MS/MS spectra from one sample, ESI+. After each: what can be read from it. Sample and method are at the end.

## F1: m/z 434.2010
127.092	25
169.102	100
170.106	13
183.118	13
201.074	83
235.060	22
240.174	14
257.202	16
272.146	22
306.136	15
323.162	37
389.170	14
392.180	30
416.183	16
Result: Precursor loses C6H10O5 to 272.146. Small ions: 169.102 C13H13+. Observed at 66 s.

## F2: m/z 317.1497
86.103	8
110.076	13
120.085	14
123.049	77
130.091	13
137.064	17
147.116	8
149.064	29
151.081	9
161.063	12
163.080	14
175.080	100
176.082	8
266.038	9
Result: Tentative composition C15H22N2NaO4+. Another ion of the same compound would help confirm this. Observed at 194 s.

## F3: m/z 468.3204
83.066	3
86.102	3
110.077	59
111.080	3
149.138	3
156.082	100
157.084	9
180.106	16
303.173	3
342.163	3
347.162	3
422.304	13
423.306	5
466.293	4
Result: Tentatively CCC=CCC=CCC=CCC=CCC=CCCCCCC(=O)NC(Cc1ncc[nH]1)C(=O)O or a related isomer (C28H41N3O3, [M+H]+). This scan alone may not settle the call. Observed at 263 s.
Candidates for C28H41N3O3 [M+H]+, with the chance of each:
- CCC=CCC=CCC=CCC=CCC=CCCCCCC(=O)NC(Cc1ncc[nH]1)C(=O)O, p=15%
- other, p=85%
Peak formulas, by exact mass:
- 156.082 C11H10N+

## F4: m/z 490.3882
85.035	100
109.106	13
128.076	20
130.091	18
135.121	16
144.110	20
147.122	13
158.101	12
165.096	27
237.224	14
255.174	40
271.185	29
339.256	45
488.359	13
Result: Tentative composition C30H52NO4+. This scan alone may not settle the call. Observed at 322 s.

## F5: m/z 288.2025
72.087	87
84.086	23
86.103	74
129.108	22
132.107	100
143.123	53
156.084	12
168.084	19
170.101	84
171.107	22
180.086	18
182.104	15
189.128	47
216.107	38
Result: No annotation. Observed at 187 s.

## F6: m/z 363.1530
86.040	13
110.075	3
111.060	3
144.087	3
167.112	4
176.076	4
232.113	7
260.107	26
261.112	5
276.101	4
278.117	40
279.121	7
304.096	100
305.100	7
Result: Tentative composition C18H23N2O6+. Another ion of the same compound would help confirm this. Observed at 152 s.
Peak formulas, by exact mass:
- 232.113 C17H14N+

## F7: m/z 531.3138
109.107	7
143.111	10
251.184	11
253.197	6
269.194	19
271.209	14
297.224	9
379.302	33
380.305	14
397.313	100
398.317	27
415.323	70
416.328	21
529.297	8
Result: Tentative composition C27H48O8P+. This scan alone may not settle the call. Observed at 288 s.

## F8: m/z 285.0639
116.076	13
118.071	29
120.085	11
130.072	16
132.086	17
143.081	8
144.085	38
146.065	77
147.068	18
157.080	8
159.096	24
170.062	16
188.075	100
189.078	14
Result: Tentative composition C11H14N2O5P+. Much of the strong signal is not assigned to this ion. Observed at 68 s.

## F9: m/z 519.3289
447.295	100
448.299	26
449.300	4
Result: Formula candidates: C29H47N2O4S+, score 0.11. Observed at 313 s.

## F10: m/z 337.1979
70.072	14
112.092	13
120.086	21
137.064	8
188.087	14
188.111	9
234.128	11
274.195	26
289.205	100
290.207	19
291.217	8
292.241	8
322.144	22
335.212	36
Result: Probably not a sample metabolite as such: calcium adduct ion, CaC14H35NO3S+. Observed at 188 s.

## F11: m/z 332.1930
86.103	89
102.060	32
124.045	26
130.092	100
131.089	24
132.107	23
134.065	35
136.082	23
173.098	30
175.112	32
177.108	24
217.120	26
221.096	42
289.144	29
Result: Not annotated. Observed at 162 s.

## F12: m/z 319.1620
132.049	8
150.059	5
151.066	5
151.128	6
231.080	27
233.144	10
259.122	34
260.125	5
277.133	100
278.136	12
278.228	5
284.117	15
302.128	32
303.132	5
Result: Reads as metal adduct ion. Observed at 177 s.

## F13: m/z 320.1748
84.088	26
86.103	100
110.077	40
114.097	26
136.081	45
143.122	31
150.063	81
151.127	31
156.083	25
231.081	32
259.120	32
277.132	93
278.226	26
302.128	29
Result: Small ions: 156.083 C11H10N+. Observed at 181 s.

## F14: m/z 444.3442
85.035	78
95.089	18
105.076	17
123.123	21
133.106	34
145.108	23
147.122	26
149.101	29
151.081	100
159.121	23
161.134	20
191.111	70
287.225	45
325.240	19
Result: Small ions: 161.134 C12H17+. Observed at 361 s.

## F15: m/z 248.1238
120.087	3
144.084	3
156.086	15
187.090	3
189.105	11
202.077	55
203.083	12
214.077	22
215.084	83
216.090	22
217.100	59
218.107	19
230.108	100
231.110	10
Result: Reads as metal adduct ion. Observed at 162 s.

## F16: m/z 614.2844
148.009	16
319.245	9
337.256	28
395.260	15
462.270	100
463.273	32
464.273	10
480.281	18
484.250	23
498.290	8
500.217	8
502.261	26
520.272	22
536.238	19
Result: Tentative composition C26H49N2O10S2+. What was isolated is the M+1 isotope of that ion. Observed at 252 s.

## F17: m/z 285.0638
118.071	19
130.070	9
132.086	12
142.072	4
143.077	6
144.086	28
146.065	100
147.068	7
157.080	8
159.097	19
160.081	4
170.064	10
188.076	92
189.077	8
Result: Tentative composition C11H14N2O5P+. Much of the strong signal is not assigned to this ion. Observed at 92 s.

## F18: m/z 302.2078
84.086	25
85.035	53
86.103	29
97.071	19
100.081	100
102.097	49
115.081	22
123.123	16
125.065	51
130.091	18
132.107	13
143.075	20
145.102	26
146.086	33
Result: Not annotated. Observed at 156 s.

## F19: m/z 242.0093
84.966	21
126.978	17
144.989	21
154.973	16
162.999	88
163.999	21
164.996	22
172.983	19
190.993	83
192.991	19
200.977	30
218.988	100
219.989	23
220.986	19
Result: Reads as inorganic or metal-containing ion. Observed at 20 s.

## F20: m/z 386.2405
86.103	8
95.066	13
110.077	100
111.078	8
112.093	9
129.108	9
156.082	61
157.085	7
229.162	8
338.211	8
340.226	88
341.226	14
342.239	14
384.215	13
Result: Small ions: 156.082 C11H10N+. Observed at 175 s.

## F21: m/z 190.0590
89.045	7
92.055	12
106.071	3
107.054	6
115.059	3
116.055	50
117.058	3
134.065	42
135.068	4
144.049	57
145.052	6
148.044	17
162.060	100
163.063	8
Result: Probably not a sample metabolite as such: aluminium adduct ion, AlC10H11O2+. Observed at 170 s.

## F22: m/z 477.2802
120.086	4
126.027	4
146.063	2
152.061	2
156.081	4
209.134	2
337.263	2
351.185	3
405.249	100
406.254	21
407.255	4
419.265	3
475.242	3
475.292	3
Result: Formula candidates: C26H41N2O4S+, score 0.12. Observed at 266 s.

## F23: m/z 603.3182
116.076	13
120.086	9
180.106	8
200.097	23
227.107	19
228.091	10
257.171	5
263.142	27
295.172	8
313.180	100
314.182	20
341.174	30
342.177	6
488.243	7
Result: Likely formula C34H42N4O6 ([M+H]+, ion C34H43N4O6+). This scan alone may not settle the call. Observed at 278 s.
Peak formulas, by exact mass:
- 488.243 C30H34NO5+
- 295.172 C20H23O2+
- 227.107 C15H15O2+

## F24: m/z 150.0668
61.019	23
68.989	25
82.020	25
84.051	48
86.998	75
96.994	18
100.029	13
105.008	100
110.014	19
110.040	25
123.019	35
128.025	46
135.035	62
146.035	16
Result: Precursor loses C2H7N to 105.008. Observed at 22 s.

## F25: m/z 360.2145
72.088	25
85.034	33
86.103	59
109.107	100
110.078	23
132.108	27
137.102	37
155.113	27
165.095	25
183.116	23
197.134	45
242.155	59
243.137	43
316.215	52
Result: Composition C16H30N3O6+; not identified further. This scan alone may not settle the call. Much of the strong signal is not assigned to this ion. Observed at 188 s.

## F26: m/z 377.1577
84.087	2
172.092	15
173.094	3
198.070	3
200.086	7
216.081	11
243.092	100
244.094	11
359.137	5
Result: Formula candidates: C16H29N2O4S2+, score 0.09. Observed at 194 s.

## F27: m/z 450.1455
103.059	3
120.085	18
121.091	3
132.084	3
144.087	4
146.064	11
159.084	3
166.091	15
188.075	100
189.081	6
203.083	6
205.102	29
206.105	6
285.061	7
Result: Unknown. Observed at 60 s.

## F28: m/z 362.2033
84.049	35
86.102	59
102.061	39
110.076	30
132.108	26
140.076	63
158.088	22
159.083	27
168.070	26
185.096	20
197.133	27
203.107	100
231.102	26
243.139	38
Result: No annotation. Observed at 164 s.

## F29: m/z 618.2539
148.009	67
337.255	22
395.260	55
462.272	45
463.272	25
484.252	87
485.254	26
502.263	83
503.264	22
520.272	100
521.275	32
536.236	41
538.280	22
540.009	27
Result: Tentative composition C26H46NNaO10PS+. Observed at 253 s.
Candidates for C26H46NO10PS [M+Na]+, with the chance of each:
- CC(CCC(=O)NCCS(=O)(=O)O)C1CCC2C3C(O)CC4CC(OP(=O)(O)O)CCC4(C)C3CC(O)C12C, p=17%
- other, p=83%
Peak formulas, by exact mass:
- 520.272 C26H43NNaO6S+

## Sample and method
Source: Mus musculus
Instrument: impact
Run details: infection phase: pre; material: feces; health: healthy; method: LC-MS C18 positive ESI, maXis Impact; time: day 0 post-infection; extract: 50% methanol; treatment: uninfected control; latitude and longitude as deposited: 32.84 N, 117.26 W
